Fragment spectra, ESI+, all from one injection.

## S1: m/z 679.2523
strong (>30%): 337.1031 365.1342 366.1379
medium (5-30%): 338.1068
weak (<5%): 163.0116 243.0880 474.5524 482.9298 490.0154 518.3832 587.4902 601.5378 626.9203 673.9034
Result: Ranked ion formulas (unconfirmed): C26H44N2NaO17+ (score 0.09, explains 66%). Eluted at 73 s.

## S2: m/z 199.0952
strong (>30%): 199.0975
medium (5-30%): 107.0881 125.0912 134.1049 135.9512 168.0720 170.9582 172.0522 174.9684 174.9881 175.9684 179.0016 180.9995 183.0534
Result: Best ion formula, uncertain: C10H15O4+. This scan alone may not settle the call. Eluted at 90 s.

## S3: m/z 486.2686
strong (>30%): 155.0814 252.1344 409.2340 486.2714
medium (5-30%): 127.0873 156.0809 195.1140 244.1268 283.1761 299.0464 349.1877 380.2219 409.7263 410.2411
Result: Fragments with one fitting formula: 156.0809 C11H10N+, 155.0814 C7H11N2O2+, 127.0873 C6H11N2O+. Eluted at 77 s.

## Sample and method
Sample origin: Homo sapiens
MS platform: maXis
Material: feces
Project: Danone fermentation study
Accession: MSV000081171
